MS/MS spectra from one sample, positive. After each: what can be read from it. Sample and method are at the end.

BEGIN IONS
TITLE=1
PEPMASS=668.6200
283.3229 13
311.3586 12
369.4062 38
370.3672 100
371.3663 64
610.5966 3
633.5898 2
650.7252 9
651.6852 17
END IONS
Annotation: Tentative composition C41H82NO5+. This scan alone may not settle the call. RT 28.7 min.

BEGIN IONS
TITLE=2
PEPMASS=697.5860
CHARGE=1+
135.1166 2
147.1168 4
149.1323 2
161.1323 4
329.2448 100 C20H34NaO2+
330.2482 12
369.3511 11 C27H45+
697.5884 88 precursor
END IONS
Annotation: Ion C47H78NaO2+, likely [M+Na]+ of C47H78O2; structure open. Likely class: Steroids and steroid derivatives. (p = 0.95). RT 28.8 min.

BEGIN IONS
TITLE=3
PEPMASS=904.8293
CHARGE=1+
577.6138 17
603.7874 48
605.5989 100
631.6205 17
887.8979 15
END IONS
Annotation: Tentative composition C57H110NO6+. RT 28.8 min.

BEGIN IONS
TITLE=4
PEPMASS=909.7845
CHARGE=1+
599.6406 16
603.6682 4
605.7090 8
625.6909 56
626.6851 7
627.6810 100 C45H87+
628.6351 10
653.6855 19
END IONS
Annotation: Ion C57H106NaO6+, likely [M+Na]+ of C57H106O6; structure open. Likely class: Glycerolipids. This scan alone may not settle the call. (p = 0.89). RT 28.8 min.

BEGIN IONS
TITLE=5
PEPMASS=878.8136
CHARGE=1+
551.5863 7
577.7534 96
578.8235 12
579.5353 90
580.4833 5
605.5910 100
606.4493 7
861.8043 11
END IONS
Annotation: Tentative composition C55H108NO6+. RT 28.8 min.

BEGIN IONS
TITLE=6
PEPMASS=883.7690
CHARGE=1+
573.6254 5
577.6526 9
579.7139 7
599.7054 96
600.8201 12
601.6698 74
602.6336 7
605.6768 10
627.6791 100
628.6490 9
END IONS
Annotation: Composition C55H104NaO6+; not identified further. This scan alone may not settle the call. RT 28.8 min.

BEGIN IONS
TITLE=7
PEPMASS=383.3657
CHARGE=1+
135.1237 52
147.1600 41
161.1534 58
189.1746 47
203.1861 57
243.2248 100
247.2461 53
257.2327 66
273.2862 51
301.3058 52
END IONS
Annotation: Composition C28H47+; not identified further. This scan alone may not settle the call. Much of the strong signal is not assigned to this ion. RT 28.9 min.

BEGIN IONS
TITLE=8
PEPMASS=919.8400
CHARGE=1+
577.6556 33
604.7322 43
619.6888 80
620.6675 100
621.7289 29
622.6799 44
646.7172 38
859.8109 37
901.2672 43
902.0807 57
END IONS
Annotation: Tentative composition C57H111N2O6+. This ion alone may not settle the call. RT 28.9 min.

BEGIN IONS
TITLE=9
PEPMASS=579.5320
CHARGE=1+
95.0851 32 C7H11+
97.1007 14 C7H13+
109.1009 24 C8H13+
111.1165 6 C8H15+
123.1166 15 C9H15+
137.1323 8 C10H17+
151.1478 3 C11H19+
239.2366 12 C16H31O+
267.2679 7 C18H35O+
579.5327 100 precursor
END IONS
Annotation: Tentative composition C37H71O4+. RT 28.9 min.

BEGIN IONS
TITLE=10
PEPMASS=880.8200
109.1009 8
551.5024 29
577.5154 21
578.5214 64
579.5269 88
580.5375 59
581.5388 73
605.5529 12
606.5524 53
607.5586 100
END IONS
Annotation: Tentative composition C55H108NO6+. What was isolated is the M+2 isotope of that ion. RT 29.0 min.

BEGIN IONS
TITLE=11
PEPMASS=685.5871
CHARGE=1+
95.0852 3
135.1166 5 C10H15+
147.1166 7 C11H15+
149.1322 4
161.1323 7 C12H17+
175.1478 4
303.2289 100 C18H32NaO2+
317.2444 8 C19H34NaO2+
383.3663 17 C28H47+
685.5879 90 precursor
END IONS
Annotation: Tentatively SE 28:1/18:2, CCCCCC=CCC=CCCCCCCCC(=O)OC1CCC2(C)C(=CCC3C2CCC2(C)C(C(C)CCC(C)C(C)C)CCC32)C1 or a related isomer (C46H78O2, [M+Na]+). (p = 0.54). RT 29.0 min.
Candidates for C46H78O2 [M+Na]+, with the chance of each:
- SE 28:1/18:2, CCCCCC=CCC=CCCCCCCCC(=O)OC1CCC2(C)C(=CCC3C2CCC2(C)C(C(C)CCC(C)C(C)C)CCC32)C1 0.54
- CCCCCC=CCC=CCCCCCCCC(=O)OC1CCC2(C)C(=CCC3(C)C2CCC2(C)C(C(C)CCCC(C)C)CCC23)C1 0.08
- CCCCCC=CCC=CCCCCCCCC(=O)OC1CCC2(C)C(=CCC3C2CCC2(C)C(C(C)CCCCC(C)C)CCC32)C1 0.06
- none of these 0.32

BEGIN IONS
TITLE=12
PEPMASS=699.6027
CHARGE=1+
95.0852 2
135.1167 3
147.1167 5 C11H15+
149.1322 3
161.1323 5 C12H17+
303.2291 100 C18H32NaO2+
304.2323 8
397.3825 14 C29H49+
699.6036 90 precursor
END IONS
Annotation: Likely SE 29:1/18:2, CCCCCC=CCC=CCCCCCCCC(=O)OC1CCC2(C)C(=CCC3C2CCC2(C)C(C(C)CCC(CC)C(C)C)CCC32)C1 or a close isomer (C47H80O2, [M+Na]+). Likely class: Steroids and steroid derivatives. (p = 0.79). RT 29.2 min.
Candidates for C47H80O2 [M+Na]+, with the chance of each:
- SE 29:1/18:2, CCCCCC=CCC=CCCCCCCCC(=O)OC1CCC2(C)C(=CCC3C2CCC2(C)C(C(C)CCC(CC)C(C)C)CCC32)C1 0.79
- none of these 0.21

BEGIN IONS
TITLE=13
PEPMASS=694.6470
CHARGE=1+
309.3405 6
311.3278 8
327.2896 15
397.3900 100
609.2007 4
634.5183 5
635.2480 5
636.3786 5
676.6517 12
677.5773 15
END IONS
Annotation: Tentative composition C47H84NO2+. This scan alone may not settle the call. (p = 0.75). RT 29.2 min.

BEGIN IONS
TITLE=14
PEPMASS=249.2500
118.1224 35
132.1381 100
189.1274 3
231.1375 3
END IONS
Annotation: Formula: undetermined. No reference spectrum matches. RT 29.3 min.

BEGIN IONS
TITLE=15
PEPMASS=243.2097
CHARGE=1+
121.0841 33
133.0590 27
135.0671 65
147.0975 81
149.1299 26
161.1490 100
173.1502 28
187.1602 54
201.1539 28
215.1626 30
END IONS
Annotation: Composition C18H27+; not identified further. This scan alone may not settle the call. Much of the strong signal is not assigned to this ion. RT 29.4 min.

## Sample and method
Organism: Homo sapiens
Mass spectrometer: LTQ Velos ETD
Material: blood plasma
Method: LC-MS/MS lipidomics, positive mode
Study: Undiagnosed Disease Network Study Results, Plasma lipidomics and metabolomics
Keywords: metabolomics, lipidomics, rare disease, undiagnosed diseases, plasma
